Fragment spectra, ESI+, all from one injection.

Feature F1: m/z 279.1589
[95.0855, 12] [C7H11+ loss of C9H12O4] [98.9842, 40] [109.1012, 10] [C8H13+ loss of C8H10O4] [121.1007, 9] [C9H13+ loss of C7H10O4] [149.0232, 100] [C8H5O3+ loss of C8H18O] [163.1475, 6] [C12H19+ loss of C4H4O4] [198.9091, 35] [199.9081, 5] [211.9843, 10] [237.8563, 8] [255.8663, 17] [255.9766, 7] [261.2217, 6] [273.8763, 7]
Interpretation: Likely formula C16H22O4 ([M+H]+, ion C16H23O4+). Class: Benzene and substituted derivatives. Observed at 5 s.

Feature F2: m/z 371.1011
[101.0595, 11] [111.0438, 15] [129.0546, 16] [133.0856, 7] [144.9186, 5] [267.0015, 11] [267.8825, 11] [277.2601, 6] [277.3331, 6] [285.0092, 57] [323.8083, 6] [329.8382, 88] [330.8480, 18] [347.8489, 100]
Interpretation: Reads as siloxane background ion. Observed at 6 s.

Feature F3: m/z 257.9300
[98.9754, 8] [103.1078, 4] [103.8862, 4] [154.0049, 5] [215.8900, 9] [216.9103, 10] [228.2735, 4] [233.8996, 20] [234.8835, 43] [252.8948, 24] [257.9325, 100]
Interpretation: Reads as inorganic or metal-containing ion. Observed at 8 s.

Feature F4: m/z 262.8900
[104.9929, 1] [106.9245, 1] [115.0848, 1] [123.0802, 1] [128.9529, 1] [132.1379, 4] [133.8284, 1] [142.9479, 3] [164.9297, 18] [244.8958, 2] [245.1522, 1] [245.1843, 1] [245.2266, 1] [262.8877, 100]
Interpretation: Reads as inorganic or metal-containing ion. Observed at 35 s.

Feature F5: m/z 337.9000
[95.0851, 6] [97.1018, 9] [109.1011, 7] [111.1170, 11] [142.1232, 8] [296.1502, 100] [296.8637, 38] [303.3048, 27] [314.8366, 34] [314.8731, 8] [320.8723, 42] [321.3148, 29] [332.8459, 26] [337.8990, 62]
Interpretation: Fragments with one fitting formula: 111.1170 C8H15+, 109.1011 C8H13+, 97.1018 C7H13+, 95.0851 C7H11+. Observed at 50 s.

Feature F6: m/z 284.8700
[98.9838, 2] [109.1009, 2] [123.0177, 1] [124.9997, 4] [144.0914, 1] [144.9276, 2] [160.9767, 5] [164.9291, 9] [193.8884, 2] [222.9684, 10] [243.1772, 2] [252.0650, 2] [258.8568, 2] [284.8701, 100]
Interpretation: Reads as inorganic or metal-containing ion. Observed at 58 s.

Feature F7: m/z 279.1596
[95.0857, 6] [C7H11+ loss of C9H12O4] [98.9844, 6] [109.1009, 7] [C8H13+ loss of C8H10O4] [119.0855, 6] [C9H11+ loss of C7H12O4] [137.1319, 9] [C10H17+ loss of C6H6O4] [149.0232, 100] [C8H5O3+ loss of C8H18O] [180.9322, 19] [211.9853, 11] [236.9414, 6] [252.9302, 6] [255.9740, 8] [260.8620, 15] [261.1841, 5] [264.7440, 6]
Interpretation: Likely formula C16H22O4 ([M+H]+, ion C16H23O4+). Class: Benzene and substituted derivatives. Observed at 68 s.
Candidates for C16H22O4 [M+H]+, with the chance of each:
- Dibutyl phthalate, CCCCOC(=O)c1ccccc1C(=O)OCCCC, p=0.14
- something else, p=0.86

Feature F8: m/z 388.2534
[133.0858, 100] [C6H13O3+] [142.9169, 6] [177.1116, 32] [C8H17O4+] [327.1968, 8] [342.8541, 11] [371.2284, 20] [C16H35O9+ loss of NH3]
Interpretation: [M+NH4]+ of C16H34O9; probably Octaethylene glycol, OCCOCCOCCOCCOCCOCCOCCOCCO or a near isomer. Observed at 71 s.
Candidates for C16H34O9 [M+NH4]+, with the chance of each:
- Octaethylene glycol, OCCOCCOCCOCCOCCOCCOCCOCCO, p=0.45
- something else, p=0.55

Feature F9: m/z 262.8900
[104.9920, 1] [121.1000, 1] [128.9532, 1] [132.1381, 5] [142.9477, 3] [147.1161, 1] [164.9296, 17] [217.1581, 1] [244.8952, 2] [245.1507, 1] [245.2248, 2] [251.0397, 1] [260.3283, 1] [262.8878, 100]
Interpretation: Reads as inorganic or metal-containing ion. Observed at 91 s.

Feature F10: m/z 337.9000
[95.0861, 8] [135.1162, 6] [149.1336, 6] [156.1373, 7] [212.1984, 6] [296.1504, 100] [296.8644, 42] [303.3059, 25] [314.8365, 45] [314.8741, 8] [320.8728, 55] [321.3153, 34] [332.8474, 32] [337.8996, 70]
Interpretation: Precursor loses NH3 to 320.8728. Fragments with one fitting formula: 135.1162 C10H15+, 95.0861 C7H11+. Observed at 112 s.

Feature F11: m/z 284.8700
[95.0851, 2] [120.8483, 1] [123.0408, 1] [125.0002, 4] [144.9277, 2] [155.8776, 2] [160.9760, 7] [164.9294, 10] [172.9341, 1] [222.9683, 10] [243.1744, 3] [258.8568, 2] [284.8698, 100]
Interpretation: Reads as inorganic or metal-containing ion. Observed at 118 s.

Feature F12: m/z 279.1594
[95.0859, 9] [C7H11+ loss of C9H12O4] [98.9845, 7] [109.1013, 11] [C8H13+ loss of C8H10O4] [113.0944, 7] [120.9652, 9] [123.1173, 8] [C9H15+ loss of C7H8O4] [149.0232, 100] [C8H5O3+ loss of C8H18O] [161.1326, 6] [C12H17+ loss of C4H6O4] [180.9326, 19] [201.0448, 7] [211.9840, 10] [252.9245, 6] [260.8609, 12] [261.2195, 9]
Interpretation: Likely formula C16H22O4 ([M+H]+, ion C16H23O4+). Observed at 131 s.
Candidates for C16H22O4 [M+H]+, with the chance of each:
- Dibutyl phthalate, CCCCOC(=O)c1ccccc1C(=O)OCCCC, p=0.13
- something else, p=0.87

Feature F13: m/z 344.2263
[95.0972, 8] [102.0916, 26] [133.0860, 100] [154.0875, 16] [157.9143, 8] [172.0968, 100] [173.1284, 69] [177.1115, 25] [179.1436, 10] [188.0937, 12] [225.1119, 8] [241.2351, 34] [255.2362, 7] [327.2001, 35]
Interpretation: Precursor loses NH3 to 327.2001. Fragments with one fitting formula: 102.0916 C5H12NO+. Observed at 164 s.

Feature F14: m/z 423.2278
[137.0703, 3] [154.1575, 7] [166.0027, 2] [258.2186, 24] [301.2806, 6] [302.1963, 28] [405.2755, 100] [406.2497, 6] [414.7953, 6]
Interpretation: Composition C25H31N2O4+; not identified further. A better scan would help confirm this. Some main peaks are unassigned, so the spectrum may be mixed. Observed at 166 s.

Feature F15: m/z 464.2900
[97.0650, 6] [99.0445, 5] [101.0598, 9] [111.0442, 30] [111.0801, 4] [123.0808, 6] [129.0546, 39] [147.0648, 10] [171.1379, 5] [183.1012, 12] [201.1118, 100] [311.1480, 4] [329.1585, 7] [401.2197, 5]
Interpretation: Formula candidates: C28H38N3O3+ 0.40. Fragments with one fitting formula: 123.0808 C8H11O+, 99.0445 C5H7O2+. Observed at 167 s.

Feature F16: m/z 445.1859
[119.0856, 100] [C9H11+] [120.0890, 3] [131.0491, 4] [133.0648, 17] [C9H9O+] [149.0596, 43] [C9H9O2+]
Interpretation: Likely formula C24H28O8 ([M+H]+, ion C24H29O8+). Observed at 171 s.

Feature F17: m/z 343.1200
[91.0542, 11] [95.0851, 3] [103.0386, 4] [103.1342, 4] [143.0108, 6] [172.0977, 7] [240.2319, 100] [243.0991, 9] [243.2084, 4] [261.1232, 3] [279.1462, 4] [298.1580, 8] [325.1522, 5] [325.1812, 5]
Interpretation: Fragments with one fitting formula: 172.0977 C8H14NO3+, 91.0542 C7H7+. Observed at 173 s.

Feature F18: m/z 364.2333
[95.0856, 32] [C7H11+] [97.0648, 80] [C6H9O+] [99.0439, 20] [C5H7O2+] [101.0597, 60] [C5H9O2+] [109.0644, 28] [C7H9O+] [113.0597, 27] [C6H9O2+] [115.0753, 100] [C6H11O2+] [123.0804, 69] [C8H11O+] [125.0596, 25] [C7H9O2+] [141.0907, 18] [C8H13O2+] [149.0231, 19] [C8H5O3+] [169.0860, 35] [C9H13O3+ loss of C8H21NO4] [217.1193, 24] [346.2016, 23]
Interpretation: Likely formula C17H30O7 ([M+NH4]+, ion C17H34NO7+). Observed at 185 s.

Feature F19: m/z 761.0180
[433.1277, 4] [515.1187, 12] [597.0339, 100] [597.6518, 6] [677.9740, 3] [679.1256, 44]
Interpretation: Probably not a sample metabolite as such: salt cluster ion, C18H27O18Na10+. A better scan would help confirm this. Observed at 195 s.

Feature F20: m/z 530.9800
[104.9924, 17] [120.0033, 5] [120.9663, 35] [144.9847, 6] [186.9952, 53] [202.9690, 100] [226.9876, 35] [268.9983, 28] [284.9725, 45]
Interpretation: Reads as inorganic or metal-containing ion. Observed at 197 s.

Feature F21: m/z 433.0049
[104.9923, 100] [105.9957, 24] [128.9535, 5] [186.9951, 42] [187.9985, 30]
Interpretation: Probably not a sample metabolite as such: salt cluster ion, C10H15O10Na6+. Observed at 198 s.

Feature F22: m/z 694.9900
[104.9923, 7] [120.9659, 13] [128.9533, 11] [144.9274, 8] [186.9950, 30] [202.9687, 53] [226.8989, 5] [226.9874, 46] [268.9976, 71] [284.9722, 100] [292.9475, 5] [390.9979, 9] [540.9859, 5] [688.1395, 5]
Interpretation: Reads as inorganic or metal-containing ion. Observed at 198 s.

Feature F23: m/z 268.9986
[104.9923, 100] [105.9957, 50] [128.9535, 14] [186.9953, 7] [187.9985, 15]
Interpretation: Probably not a sample metabolite as such: salt cluster ion, C6H9O6Na4+. Observed at 201 s.

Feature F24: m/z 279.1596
[97.1020, 5] [C7H13+ loss of C9H10O4] [109.1014, 7] [C8H13+ loss of C8H10O4] [114.0108, 4] [123.1172, 6] [C9H15+ loss of C7H8O4] [128.9535, 35] [143.9193, 4] [144.9274, 34] [149.0232, 100] [C8H5O3+ loss of C8H18O] [169.0072, 4] [180.9011, 5] [201.0463, 5] [261.2201, 7]
Interpretation: Likely formula C16H22O4 ([M+H]+, ion C16H23O4+). Observed at 210 s.
Candidates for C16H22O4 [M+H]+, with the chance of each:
- Dibutyl phthalate, CCCCOC(=O)c1ccccc1C(=O)OCCCC, p=0.13
- something else, p=0.87

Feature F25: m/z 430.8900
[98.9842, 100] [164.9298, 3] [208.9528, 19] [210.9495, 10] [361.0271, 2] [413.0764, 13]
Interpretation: Reads as inorganic or metal-containing ion. Observed at 220 s.

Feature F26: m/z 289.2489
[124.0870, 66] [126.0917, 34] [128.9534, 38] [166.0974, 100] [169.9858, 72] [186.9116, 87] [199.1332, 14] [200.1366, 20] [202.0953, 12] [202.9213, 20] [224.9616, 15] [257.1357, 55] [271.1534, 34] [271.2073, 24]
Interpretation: Not annotated. Observed at 240 s.

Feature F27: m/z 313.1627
[95.0858, 1] [123.0416, 4] [C5H8NaO2+ loss of C9H18O4] [128.9533, 1] [137.0573, 1] [138.0651, 4] [181.0834, 37] [C8H14NaO3+ loss of C6H12O3] [183.0626, 13] [C7H12NaO4+ loss of C7H14O2] [195.0989, 6] [C9H16NaO3+ loss of C5H10O3] [202.9219, 1] [230.1396, 2] [255.1203, 6] [C11H20NaO5+ loss of C3H6O] [257.2471, 1] [271.1665, 7] [313.1616, 100] [precursor]
Interpretation: Likely formula C14H26O6 ([M+Na]+, ion C14H26NaO6+). Observed at 242 s.

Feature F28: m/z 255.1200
[109.1012, 6] [C8H13+ loss of C3H7NaO5] [123.0416, 20] [C5H8NaO2+ loss of C6H12O3] [137.0574, 6] [C6H10NaO2+ loss of C5H10O3] [139.0750, 4] [C8H11O2+ loss of C3H9NaO3] [149.1321, 4] [181.0834, 72] [C8H14NaO3+ loss of C3H6O2] [191.1423, 3] [193.1584, 4] [195.1377, 90] [199.0957, 4] [C10H15O4+ loss of CH5NaO] [237.1429, 5] [237.1620, 5] [237.1836, 4] [255.1203, 100] [precursor]
Interpretation: Ion formula probably C11H20NaO5+. This spectrum alone may not be enough to confirm it. Observed at 244 s.

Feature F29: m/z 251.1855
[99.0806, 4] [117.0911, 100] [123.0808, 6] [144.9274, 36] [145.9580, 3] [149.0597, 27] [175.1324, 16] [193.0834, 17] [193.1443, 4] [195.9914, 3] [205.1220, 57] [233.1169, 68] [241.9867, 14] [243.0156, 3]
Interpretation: Ion formula probably C12H27O5+. Observed at 255 s.

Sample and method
Source: Mus musculus; MERS coronavirus
MS platform: LTQ Orbitrap Velos
Study design: Lipidomics of lungs from hDPP4 transgenic mice infected with mouse-adapted icMERS-CoV at two doses, compared with mock-infected controls, sampled on days 2, 4 and 7. The study is part of a multi-omics compendium of host responses to viral infection.
Sample metadata: material: lung; method: lipidomics LC-MS/MS positive mode, LTQ Orbitrap Velos, HSS T3; treatment: icMERS-CoV MA1 infection, 5x10^4 pfu; time: day 7; strain: C57BL/6J-hDPP4; dose: 5x10^4 pfu
Project: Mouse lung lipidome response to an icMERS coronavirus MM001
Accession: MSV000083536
